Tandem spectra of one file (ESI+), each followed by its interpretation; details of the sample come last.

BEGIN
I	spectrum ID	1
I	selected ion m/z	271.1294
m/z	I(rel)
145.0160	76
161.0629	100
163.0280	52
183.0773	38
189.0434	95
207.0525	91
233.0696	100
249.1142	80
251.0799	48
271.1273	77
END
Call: Probably not a sample metabolite as such: calcium adduct ion, CaC9H24N2O3Na+. (p = 0.55). RT = 3.7 min

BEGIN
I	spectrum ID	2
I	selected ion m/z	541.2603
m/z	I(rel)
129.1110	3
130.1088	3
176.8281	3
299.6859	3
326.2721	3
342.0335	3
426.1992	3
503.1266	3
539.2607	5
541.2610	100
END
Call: Ion formula probably C22H46KO12+. Another ion of the same compound would help confirm this. RT = 3.7 min

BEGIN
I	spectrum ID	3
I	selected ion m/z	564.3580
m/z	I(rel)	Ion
89.0589	7	C4H9O2+
129.1009	11
133.0856	100	C6H13O3+
134.0862	7
177.1120	55	C8H17O4+
178.1125	7
221.1375	10	C10H21O5+
265.1628	9	C12H25O6+
547.3291	19	C24H51O13+ loss of NH3
564.3565	7	C24H54NO13+ (precursor)
END
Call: [M+NH4]+ of C24H50O13, probably dodecaethylene glycol, OCCOCCOCCOCCOCCOCCOCCOCCOCCOCCOCCOCCO. Class: Organooxygen compounds. (p = 0.79). RT = 3.8 min.
Candidates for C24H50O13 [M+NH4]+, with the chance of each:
dodecaethylene glycol, OCCOCCOCCOCCOCCOCCOCCOCCOCCOCCOCCOCCO (79%)
not listed (21%)

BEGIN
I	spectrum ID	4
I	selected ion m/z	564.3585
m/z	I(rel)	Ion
131.0691	12	C6H11O3+
133.0853	100	C6H13O3+
134.0878	5
175.0946	7	C8H15O4+
177.1118	43	C8H17O4+
178.1156	7
221.1389	10	C10H21O5+
547.3311	17	C24H51O13+ loss of NH3
548.3359	6
564.3539	5	C24H54NO13+ (precursor)
END
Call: Tentatively dodecaethylene glycol, OCCOCCOCCOCCOCCOCCOCCOCCOCCOCCOCCOCCO (C24H50O13, [M+NH4]+). Class: Organooxygen compounds. (p = 0.58). RT = 3.8 min.
Candidates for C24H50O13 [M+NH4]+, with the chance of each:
dodecaethylene glycol, OCCOCCOCCOCCOCCOCCOCCOCCOCCOCCOCCOCCO (58%)
not listed (42%)

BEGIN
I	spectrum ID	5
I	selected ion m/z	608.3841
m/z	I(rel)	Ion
129.1022	29
133.0853	100	C6H13O3+
134.0895	33
156.0806	15	C11H10N+
177.1109	69	C8H17O4+
221.1367	18	C10H21O5+
233.1610	24
258.1465	15	C16H20NO2+
591.3594	30	C26H55O14+ loss of NH3
608.3764	17	C26H58NO14+ (precursor)
END
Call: Ion formula probably C26H58NO14+. Class: Organooxygen compounds. (p = 0.87). RT = 3.9 min

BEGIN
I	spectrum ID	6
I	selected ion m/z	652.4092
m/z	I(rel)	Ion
131.0694	19	C6H11O3+
133.0859	100	C6H13O3+
172.1206	21
177.1121	94	C8H17O4+
197.1273	20
219.1583	18	C11H23O4+
309.1904	28	C14H29O7+
353.2053	21
635.3840	39	C28H59O15+ loss of NH3
652.4087	18	C28H62NO15+ (precursor)
END
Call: Ion formula probably C28H62NO15+. (p = 0.75). RT = 4.0 min

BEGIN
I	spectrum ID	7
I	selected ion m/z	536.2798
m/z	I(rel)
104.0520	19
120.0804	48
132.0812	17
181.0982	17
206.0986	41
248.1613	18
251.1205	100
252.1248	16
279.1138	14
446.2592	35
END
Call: Fragments with one fitting formula: 132.0812 C9H10N+, 120.0804 C8H10N+. Commonly read as 120.0804 (phenylalanine immonium), though other structures fit. No confident formula. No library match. RT = 4.7 min

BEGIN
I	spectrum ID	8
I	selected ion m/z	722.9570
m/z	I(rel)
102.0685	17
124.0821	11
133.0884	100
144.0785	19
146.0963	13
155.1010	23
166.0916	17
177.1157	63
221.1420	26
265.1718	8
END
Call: Fragments with one fitting formula: 146.0963 C10H12N+. No confident formula. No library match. RT = 5.3 min

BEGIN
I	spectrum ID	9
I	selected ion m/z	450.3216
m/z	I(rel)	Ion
147.1155	29	C11H15+
149.1308	33	C11H17+
161.1335	27
175.1481	34	C13H19+
201.1611	56
215.1773	37	C16H23+
321.2551	28	C24H33+
339.2665	71	C24H35O+
414.2987	100	C26H40NO3+ loss of 2 H2O
415.3023	28
END
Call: Tentatively Glycoursodeoxycholic acid, CC(CCC(=O)NCC(=O)O)C1CCC2C3C(O)CC4CC(O)CCC4(C)C3CCC12C (C26H43NO5, [M+H]+). Class: Steroids and steroid derivatives. (p = 0.66). RT = 7.1 min.
Candidates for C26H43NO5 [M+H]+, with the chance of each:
Glycoursodeoxycholic acid, CC(CCC(=O)NCC(=O)O)C1CCC2C3C(O)CC4CC(O)CCC4(C)C3CCC12C (66%)
glycodeoxycholic acid, CC(CCC(=O)NCC(=O)O)C1CCC2C3CCC4CC(O)CCC4(C)C3CC(O)C12C (3%)
not listed (31%)

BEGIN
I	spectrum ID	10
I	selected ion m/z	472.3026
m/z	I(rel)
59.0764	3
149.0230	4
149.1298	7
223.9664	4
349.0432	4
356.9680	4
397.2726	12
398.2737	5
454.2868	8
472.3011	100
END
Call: Tentatively Glycohyodeoxycholic acid, CC(CCC(=O)NCC(=O)O)C1CCC2C3CC(O)C4CC(O)CCC4(C)C3CCC12C or a related isomer (C26H43NO5, [M+Na]+). RT = 7.2 min

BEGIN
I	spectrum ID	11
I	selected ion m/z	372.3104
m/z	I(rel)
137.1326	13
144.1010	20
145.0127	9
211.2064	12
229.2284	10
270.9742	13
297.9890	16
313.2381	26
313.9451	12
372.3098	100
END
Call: Ion formula probably C21H42NO4+. RT = 8.4 min

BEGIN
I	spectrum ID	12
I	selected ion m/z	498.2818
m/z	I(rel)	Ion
98.9850	7	H4O4P+
124.9992	6	C2H6O4P+
155.0106	16	C3H8O5P+
173.0208	12	C3H10O6P+
184.0731	77	C5H15NO4P+
185.0763	9
239.2392	7
313.2727	100	C19H37O3+
314.2761	25
326.2668	9	C19H36NO3+
END
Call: Likely the lipid LPS 16:0 (C22H44NO9P, [M+H]+). (p = 0.90). RT = 8.6 min

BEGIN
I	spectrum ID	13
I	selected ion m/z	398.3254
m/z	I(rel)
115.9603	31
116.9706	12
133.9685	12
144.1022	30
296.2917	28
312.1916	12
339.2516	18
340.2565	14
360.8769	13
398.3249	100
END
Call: Ion formula probably C23H44NO4+. RT = 8.7 min

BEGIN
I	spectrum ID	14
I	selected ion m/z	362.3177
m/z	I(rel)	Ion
95.0861	7	C7H11+
109.1021	10	C8H13+
141.1254	4
155.1441	4
200.2033	4
308.3288	37	C21H42N+ loss of H3ClO
309.3376	8
326.3404	100	C21H44NO+ loss of HCl
327.3432	24
328.3485	5
END
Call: Ion formula probably C21H45ClNO+. (p = 0.59). RT = 8.9 min

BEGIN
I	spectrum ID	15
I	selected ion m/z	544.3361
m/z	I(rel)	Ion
104.1067	25	C5H14NO+
146.9816	22	C2H5NaO4P+
184.0736	7
240.0985	7
339.2885	16
340.2861	6
485.2633	100	C23H43NaO7P+ loss of C3H9N
486.2642	25
487.2644	12
544.3384	21
END
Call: Ion C26H52NNaO7P+, likely [M+Na]+ of C26H52NO7P; structure open. Class: Glycerophospholipids. (p = 0.95). RT = 8.9 min

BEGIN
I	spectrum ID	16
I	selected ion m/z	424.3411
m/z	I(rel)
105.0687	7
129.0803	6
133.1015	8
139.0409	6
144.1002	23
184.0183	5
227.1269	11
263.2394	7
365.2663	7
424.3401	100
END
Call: The ion is C25H46NO4+. A better scan would help confirm this. RT = 9.0 min

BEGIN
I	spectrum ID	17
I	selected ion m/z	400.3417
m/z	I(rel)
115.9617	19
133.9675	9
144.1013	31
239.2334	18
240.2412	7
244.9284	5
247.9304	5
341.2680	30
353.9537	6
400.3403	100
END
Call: The ion is C23H46NO4+. RT = 9.2 min

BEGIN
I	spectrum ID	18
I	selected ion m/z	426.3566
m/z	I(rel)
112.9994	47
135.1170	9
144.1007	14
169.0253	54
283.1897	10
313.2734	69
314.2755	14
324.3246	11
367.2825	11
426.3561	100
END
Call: The ion is C25H48NO4+. A better scan would help confirm this. RT = 9.5 min

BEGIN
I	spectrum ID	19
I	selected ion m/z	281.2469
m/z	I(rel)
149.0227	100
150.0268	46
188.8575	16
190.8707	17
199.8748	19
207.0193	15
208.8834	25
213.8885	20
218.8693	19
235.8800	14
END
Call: Ion formula probably C18H33O2+. Much of the strong signal is not assigned to this ion. RT = 9.9 min

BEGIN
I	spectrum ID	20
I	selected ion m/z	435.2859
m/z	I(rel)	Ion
81.0007	9
91.0537	8	C7H7+
112.9990	100	CH6O4P+
123.1178	10	C9H15+
143.9589	8
169.0264	54	C4H10O5P+
208.0272	9
218.1943	9
231.0358	9
347.8669	8
END
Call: Ion formula probably C22H44O6P+. (p = 0.56). RT = 10.2 min.
Candidates, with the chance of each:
CCCCCCCCCCCCCCCCCC(=O)OCC(O)COP(=O)(O)OC as [M+H-H2O]+ (21%)
(4-octadecanoyloxy-3-oxobutyl)phosphonic acid, CCCCCCCCCCCCCCCCCC(=O)OCC(=O)CCP(=O)(O)O as [M+H]+ (4%)
not listed (75%)

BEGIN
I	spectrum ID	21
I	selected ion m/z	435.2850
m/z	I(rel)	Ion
111.8422	10
112.9991	100	CH6O4P+
122.1119	11
139.8296	12
169.0249	93	C4H10O5P+
176.0205	11
221.1966	11
259.0578	11
293.7935	10
351.8154	11
END
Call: Ion C22H44O6P+, likely [M+H]+ of C22H43O6P; structure open. A better scan would help confirm this. (p = 0.91). RT = 10.2 min.
Candidates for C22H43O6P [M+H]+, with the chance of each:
CCCCCCCCC=CCCCCCCC=COCC(O)COP(=O)(O)OC (in silico) (13%)
not listed (87%)

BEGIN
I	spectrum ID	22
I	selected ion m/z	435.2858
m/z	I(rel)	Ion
94.9895	13	CH4O3P+
95.0864	24	C7H11+
113.0005	62	CH6O4P+
113.9657	11
141.9568	14
169.0245	100	C4H10O5P+
321.8358	11
323.2924	11	C21H39O2+
357.1689	11
418.8130	10
END
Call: Ion C22H44O6P+, likely [M+H]+ of C22H43O6P; structure open. A better scan would help confirm this. (p = 0.91). RT = 10.3 min.
Candidates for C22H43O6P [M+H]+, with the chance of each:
CCCCCCCCC=CCCCCCCC=COCC(O)COP(=O)(O)OC (in silico) (13%)
not listed (87%)

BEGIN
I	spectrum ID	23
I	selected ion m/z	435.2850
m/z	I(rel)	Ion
94.9904	11
112.9992	67	CH6O4P+
113.0253	10
158.9925	9
163.9507	8
167.9117	10
169.0260	100	C4H10O5P+
198.1474	8
328.1459	7
345.0883	7
END
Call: Ion formula probably C22H44O6P+. A better scan would help confirm this. (p = 0.71). RT = 10.4 min.
Candidates, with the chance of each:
CCCCCCCCCCCCCCCCCC(=O)OCC(O)COP(=O)(O)OC as [M+H-H2O]+ (13%)
(4-octadecanoyloxy-3-oxobutyl)phosphonic acid, CCCCCCCCCCCCCCCCCC(=O)OCC(=O)CCP(=O)(O)O as [M+H]+ (4%)
not listed (83%)

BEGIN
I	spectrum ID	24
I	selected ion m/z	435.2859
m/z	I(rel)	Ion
112.9999	65	CH6O4P+
114.0009	7
169.0258	100	C4H10O5P+
170.0311	11
188.0139	7
226.9898	7
231.0689	7
267.0453	7
306.9455	9
420.3964	9
END
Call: Ion formula probably C22H44O6P+. A better scan would help confirm this. (p = 0.71). RT = 10.4 min.
Candidates, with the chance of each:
CCCCCCCCCCCCCCCCCC(=O)OCC(O)COP(=O)(O)OC as [M+H-H2O]+ (13%)
(4-octadecanoyloxy-3-oxobutyl)phosphonic acid, CCCCCCCCCCCCCCCCCC(=O)OCC(=O)CCP(=O)(O)O as [M+H]+ (4%)
not listed (83%)

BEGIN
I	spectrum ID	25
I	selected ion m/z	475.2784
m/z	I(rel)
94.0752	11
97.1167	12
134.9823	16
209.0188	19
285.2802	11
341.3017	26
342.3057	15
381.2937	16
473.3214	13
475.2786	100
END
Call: The ion is C22H45NaO7P+. A better scan would help confirm this. RT = 10.4 min

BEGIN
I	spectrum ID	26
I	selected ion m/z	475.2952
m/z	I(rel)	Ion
175.0120	5
251.0460	71	C12H12O4P+
252.0514	21
307.1073	100	C16H20O4P+
308.1117	10
319.1915	8
363.1700	73	C20H28O4P+
364.1753	20
419.2297	6
420.2412	5
END
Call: Ion C28H44O4P+, likely [M+H]+ of C28H43O4P; structure open. Class: Organic phosphoric acids and derivatives. (p = 0.86). RT = 11.0 min.
Candidates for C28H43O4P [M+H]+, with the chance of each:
bis(2,4-ditert-butylphenyl) hydrogen phosphate, CC(C)(C)c1ccc(OP(=O)(O)Oc2ccc(C(C)(C)C)cc2C(C)(C)C)c(C(C)(C)C)c1 (39%)
not listed (61%)

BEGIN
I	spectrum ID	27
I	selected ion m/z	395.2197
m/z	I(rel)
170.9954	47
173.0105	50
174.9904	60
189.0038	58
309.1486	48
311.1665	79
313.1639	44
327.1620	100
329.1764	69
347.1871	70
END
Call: Likely metal adduct ion. A better scan would help confirm this. (p = 0.60). RT = 11.4 min

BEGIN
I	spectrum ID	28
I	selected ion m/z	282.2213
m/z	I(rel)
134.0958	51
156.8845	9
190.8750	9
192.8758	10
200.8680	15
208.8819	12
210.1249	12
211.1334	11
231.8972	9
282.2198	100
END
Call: Ion C20H28N+, likely [M+H]+ of C20H27N; structure open. RT = 11.5 min

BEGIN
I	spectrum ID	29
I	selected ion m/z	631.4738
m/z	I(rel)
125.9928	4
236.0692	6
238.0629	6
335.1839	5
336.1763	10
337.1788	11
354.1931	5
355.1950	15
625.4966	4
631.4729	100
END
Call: No confident formula. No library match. RT = 11.6 min

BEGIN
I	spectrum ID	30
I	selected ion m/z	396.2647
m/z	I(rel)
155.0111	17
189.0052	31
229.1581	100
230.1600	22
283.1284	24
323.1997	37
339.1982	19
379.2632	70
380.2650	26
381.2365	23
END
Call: Ranked ion formulas (unconfirmed): C24H34N3O2+, score 0.13. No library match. RT = 12.0 min

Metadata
Organism: Homo sapiens
Mass spectrometer: maXis
Material: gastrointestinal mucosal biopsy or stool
Method: aqueous extract, maXis
Project: Human dataset
Repository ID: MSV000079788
